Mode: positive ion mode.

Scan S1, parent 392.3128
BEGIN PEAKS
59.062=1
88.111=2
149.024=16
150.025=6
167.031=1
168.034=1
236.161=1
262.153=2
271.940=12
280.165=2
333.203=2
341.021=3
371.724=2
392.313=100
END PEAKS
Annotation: Tentative composition C22H43NNaO3+. This ion alone may not settle the call. Elutes at 1.3 min.

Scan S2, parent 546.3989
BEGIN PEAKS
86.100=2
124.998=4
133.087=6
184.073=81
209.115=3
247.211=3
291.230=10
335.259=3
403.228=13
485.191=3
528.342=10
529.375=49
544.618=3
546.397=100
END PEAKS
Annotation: Mass differences fit NH3 to 529.375. Elutes at 1.4 min.

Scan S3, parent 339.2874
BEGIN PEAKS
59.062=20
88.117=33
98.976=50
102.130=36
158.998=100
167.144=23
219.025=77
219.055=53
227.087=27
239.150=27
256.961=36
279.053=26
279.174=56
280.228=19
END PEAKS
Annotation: Tentative composition C21H39O3+. A better scan would help confirm this. Elutes at 1.4 min.

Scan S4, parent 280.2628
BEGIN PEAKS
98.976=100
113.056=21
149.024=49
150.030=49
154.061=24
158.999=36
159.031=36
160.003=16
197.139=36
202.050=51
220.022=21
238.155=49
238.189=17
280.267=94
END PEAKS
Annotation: Tentative composition C18H34NO+. A better scan would help confirm this. Much of the strong signal is not assigned to this ion. Elutes at 1.4 min.

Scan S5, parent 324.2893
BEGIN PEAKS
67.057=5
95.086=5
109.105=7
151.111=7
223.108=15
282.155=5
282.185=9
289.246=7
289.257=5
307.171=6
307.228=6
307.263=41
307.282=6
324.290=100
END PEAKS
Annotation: Mass differences fit NH3 to 307.263. Composition C20H38NO2+; not identified further. Elutes at 1.4 min.

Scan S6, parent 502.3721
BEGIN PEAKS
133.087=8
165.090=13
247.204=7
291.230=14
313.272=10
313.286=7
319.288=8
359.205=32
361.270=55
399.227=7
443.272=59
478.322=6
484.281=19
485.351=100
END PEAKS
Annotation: Tentative composition C27H52NO7+. Elutes at 1.5 min.

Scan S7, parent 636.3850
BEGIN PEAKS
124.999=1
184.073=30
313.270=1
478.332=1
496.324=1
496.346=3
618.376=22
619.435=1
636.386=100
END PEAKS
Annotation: Mass differences fit H2O to 618.376. Tentative composition C31H59NO10P+. Elutes at 1.5 min.

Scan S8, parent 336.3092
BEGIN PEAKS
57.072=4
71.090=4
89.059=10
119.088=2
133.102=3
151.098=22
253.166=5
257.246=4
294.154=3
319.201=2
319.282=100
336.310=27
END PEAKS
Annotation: Tentative composition C18H42NO4+. This spectrum alone may not be enough to confirm it. Elutes at 1.5 min.

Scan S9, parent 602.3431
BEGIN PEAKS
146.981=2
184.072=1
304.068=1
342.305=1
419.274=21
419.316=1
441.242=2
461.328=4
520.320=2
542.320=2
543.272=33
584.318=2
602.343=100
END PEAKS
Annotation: Mass differences fit C3H9N to 543.272, C2H8NO4P to 461.328. Tentatively the lipid PC 20:1;O (C28H54NO9P, [M+Na]+). Elutes at 1.5 min.

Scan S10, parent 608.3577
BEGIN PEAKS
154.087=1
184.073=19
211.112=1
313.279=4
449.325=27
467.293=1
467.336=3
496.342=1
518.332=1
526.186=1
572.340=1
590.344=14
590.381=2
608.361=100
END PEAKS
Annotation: Ranked ion formulas (unconfirmed): C29H55NO10P+ (82% of fragment height); C34H51NNaO7+ (82% of fragment height). Elutes at 1.5 min.

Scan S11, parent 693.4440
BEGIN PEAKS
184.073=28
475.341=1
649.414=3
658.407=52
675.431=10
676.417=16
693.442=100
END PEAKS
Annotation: Mass differences fit H2O + NH3 to 658.407. Ranked ion formulas (unconfirmed): C36H61N4O9+ (91% of fragment height). Elutes at 1.6 min.

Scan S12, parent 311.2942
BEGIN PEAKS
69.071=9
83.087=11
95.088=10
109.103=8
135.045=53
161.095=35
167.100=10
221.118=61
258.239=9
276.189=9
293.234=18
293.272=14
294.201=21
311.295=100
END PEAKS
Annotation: Composition C20H39O2+; not identified further. A better scan would help confirm this. Elutes at 1.7 min.

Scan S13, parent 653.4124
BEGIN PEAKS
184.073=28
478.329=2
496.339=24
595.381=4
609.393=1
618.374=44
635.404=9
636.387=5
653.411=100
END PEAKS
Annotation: Mass differences fit NH3 to 636.387, H2O to 635.404. Tentative composition C31H62N2O10P+. Elutes at 1.7 min.

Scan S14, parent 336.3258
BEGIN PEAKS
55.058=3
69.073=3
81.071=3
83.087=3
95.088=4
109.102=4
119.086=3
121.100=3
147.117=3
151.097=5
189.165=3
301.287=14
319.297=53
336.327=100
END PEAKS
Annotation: Composition C22H42NO+; not identified further. A better scan would help confirm this. Elutes at 1.8 min.

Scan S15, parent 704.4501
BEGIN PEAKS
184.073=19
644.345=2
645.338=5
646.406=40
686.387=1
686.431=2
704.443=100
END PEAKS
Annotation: Ranked ion formulas (unconfirmed): C36H67NO10P+ (63% of fragment height). Elutes at 1.8 min.

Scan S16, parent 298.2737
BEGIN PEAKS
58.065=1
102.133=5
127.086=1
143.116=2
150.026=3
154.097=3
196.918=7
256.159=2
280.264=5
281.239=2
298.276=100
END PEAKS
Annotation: Mass differences fit H2O to 280.264. Tentative composition C18H36NO2+. Elutes at 1.8 min.

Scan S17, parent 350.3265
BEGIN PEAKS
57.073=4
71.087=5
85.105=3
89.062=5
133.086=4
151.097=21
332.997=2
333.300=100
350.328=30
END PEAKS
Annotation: Mass differences fit NH3 to 333.300. Tentatively 2-[2-(2-tridecoxyethoxy)ethoxy]ethanol, CCCCCCCCCCCCCOCCOCCOCCO or a related isomer (C19H40O4, [M+NH4]+). Elutes at 1.8 min.
Possible structures for C19H40O4 [M+NH4]+ (probability): 2-[2-(2-tridecoxyethoxy)ethoxy]ethanol, CCCCCCCCCCCCCOCCOCCOCCO, p=0.35 | 2-[2-[2-(11-methyldodecoxy)ethoxy]ethoxy]ethanol, CC(C)CCCCCCCCCCOCCOCCOCCO, p=0.05 | none of these, p=0.60

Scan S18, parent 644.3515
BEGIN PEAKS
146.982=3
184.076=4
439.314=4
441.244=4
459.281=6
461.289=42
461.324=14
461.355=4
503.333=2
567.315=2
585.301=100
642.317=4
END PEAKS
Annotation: Tentatively the lipid PC 22:2;O2 (C30H56NO10P, [M+Na]+). A better scan would help confirm this. Elutes at 1.9 min.

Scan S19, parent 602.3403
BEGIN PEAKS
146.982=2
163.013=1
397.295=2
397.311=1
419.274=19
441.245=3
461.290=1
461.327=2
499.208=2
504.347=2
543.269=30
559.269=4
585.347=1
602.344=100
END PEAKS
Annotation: Mass differences fit C3H9N to 543.269. Tentatively the lipid PC 20:1;O (C28H54NO9P, [M+Na]+). Elutes at 1.9 min.

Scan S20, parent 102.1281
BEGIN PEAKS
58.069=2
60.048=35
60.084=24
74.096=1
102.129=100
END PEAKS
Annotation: Tentative composition C6H16N+. Elutes at 1.9 min.

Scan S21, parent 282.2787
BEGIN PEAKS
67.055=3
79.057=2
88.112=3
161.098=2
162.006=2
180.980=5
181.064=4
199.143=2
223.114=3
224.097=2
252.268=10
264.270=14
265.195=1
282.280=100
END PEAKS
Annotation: Mass differences fit H2O to 264.270, CH2O to 252.268. C18H36NO+; most likely C18H35NO as [M+H]+. No structure assigned. Elutes at 1.9 min.

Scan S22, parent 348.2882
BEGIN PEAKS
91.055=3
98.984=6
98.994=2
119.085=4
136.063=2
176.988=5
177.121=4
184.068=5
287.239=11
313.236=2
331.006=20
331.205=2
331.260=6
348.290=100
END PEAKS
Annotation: Tentative composition C22H38NO2+. Elutes at 1.9 min.

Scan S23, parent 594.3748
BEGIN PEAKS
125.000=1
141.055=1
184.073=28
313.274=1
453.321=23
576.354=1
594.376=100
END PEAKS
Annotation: Probably PC 21:1;O, C29H56NO9P, as [M+H]+. Elutes at 2.0 min.

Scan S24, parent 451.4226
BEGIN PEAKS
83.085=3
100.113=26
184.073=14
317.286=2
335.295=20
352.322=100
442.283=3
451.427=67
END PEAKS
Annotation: By mass alone: 100.113 C6H14N+. Ranked ion formulas (unconfirmed): C28H55N2O2+ (63% of fragment height). Elutes at 2.0 min.

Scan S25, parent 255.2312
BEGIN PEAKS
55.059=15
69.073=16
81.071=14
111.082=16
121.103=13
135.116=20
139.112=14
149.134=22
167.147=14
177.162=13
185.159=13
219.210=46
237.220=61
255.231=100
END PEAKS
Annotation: Mass differences fit 2 H2O to 219.210. Composition C16H31O2+; not identified further. A better scan would help confirm this. Elutes at 2.1 min.

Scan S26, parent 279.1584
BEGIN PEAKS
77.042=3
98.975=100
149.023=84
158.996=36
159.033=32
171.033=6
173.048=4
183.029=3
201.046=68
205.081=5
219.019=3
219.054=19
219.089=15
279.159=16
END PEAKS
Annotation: Reads as calcium adduct ion (CaC10H27N2O4+). Elutes at 2.2 min.

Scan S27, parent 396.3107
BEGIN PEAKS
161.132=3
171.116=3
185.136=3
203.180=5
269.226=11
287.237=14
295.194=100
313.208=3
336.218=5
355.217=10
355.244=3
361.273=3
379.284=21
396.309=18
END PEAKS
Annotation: Composition C23H42NO4+; not identified further. Much of the strong signal is not assigned to this ion. Elutes at 2.2 min.

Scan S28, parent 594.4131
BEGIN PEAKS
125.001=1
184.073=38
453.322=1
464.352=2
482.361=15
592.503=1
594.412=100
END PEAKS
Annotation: C30H61NO8P+; most likely C30H60NO8P as [M+H]+. No structure assigned. Likely class: Glycerophospholipids. Elutes at 2.2 min.

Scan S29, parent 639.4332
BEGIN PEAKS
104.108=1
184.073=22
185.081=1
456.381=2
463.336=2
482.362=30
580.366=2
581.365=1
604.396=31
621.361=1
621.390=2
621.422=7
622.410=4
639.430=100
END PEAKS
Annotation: Mass differences fit NH3 to 622.410. Ranked ion formulas (unconfirmed): C31H64N2O9P+ (78% of fragment height); C36H60N2NaO6+ (78% of fragment height). The first would be C31H63N2O9P as [M+H]+. Elutes at 2.3 min.

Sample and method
Sample origin: Mus musculus
Health: control
Genotype: db/m
Enos background: +/+
Material: kidney
Project: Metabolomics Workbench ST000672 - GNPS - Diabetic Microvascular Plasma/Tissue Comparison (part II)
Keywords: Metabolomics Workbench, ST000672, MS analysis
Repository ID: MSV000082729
